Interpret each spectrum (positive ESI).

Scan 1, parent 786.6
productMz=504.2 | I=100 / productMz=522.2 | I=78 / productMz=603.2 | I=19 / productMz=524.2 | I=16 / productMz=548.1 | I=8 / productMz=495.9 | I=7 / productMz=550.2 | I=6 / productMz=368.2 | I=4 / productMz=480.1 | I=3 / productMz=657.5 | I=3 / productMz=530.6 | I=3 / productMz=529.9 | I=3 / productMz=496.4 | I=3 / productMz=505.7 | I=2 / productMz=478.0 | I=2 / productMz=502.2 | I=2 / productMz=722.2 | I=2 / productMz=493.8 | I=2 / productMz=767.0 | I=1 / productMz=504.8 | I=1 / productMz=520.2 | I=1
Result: Ion formula probably C44H85NO8P+. This scan alone may not settle the call. It comes off at 26.1 min.

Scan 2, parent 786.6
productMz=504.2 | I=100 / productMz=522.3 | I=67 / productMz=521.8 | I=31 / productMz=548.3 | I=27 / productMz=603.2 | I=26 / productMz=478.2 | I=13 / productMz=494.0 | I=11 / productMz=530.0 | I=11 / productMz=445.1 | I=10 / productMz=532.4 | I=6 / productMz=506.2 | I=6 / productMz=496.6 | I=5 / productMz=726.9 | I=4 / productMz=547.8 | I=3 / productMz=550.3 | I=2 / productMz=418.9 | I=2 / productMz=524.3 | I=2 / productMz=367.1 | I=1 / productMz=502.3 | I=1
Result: Ion formula probably C44H85NO8P+. This scan alone may not settle the call. It comes off at 26.0 min.

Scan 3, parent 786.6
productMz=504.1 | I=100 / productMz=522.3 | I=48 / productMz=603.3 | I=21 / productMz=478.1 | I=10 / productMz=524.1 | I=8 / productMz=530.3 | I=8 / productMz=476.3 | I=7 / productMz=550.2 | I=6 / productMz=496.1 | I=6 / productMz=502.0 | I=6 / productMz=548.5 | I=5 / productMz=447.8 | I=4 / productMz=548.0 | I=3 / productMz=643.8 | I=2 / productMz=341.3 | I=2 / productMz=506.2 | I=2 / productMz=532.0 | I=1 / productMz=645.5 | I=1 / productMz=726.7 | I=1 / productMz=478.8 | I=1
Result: Ion formula probably C44H85NO8P+. This scan alone may not settle the call. It comes off at 26.2 min.

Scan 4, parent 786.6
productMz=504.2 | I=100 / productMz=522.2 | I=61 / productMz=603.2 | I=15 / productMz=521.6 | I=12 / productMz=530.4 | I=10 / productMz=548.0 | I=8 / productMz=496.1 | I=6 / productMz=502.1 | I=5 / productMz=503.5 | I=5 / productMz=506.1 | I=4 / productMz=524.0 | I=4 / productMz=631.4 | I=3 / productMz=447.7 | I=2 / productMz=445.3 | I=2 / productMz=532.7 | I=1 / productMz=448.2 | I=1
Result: Ion formula probably C44H85NO8P+. It comes off at 26.0 min.

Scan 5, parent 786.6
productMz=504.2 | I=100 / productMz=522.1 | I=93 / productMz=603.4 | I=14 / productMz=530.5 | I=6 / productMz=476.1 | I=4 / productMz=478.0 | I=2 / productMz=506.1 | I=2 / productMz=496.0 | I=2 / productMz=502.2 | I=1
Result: Ion formula probably C44H85NO8P+. This scan alone may not settle the call. It comes off at 26.0 min.

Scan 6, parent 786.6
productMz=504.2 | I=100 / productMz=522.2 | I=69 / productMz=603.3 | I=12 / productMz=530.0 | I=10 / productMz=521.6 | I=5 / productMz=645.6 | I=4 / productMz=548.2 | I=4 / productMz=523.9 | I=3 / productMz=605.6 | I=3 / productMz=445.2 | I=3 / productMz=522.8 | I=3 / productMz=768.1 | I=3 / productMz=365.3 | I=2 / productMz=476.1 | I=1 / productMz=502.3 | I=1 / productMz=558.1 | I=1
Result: Ion formula probably C44H85NO8P+. This scan alone may not settle the call. It comes off at 26.0 min.

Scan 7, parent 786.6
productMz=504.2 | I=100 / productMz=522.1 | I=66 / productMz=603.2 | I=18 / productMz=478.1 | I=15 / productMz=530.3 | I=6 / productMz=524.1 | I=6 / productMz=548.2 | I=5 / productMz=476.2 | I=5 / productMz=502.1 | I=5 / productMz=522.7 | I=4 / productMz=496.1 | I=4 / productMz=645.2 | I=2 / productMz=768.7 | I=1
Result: Ion formula probably C44H85NO8P+. This scan alone may not settle the call. It comes off at 26.1 min.

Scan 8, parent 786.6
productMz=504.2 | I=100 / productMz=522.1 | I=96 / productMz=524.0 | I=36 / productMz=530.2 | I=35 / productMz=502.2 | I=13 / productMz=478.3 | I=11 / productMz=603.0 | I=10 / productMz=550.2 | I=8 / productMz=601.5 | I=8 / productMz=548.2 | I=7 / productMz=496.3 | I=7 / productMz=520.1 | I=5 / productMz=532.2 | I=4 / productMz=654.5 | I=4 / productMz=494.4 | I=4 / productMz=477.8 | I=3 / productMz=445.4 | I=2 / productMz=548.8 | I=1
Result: Ion formula probably C44H85NO8P+. This scan alone may not settle the call. It comes off at 26.2 min.

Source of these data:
Organism or sample type: Homo sapiens
Preparation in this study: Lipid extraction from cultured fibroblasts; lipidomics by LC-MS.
Sample metadata: treatment: human cytomegalovirus infection; material: fibroblast cells
Project: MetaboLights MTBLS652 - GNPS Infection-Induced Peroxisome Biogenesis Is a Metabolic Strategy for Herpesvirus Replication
Keywords: GNPS Metabolomics MetaboLights
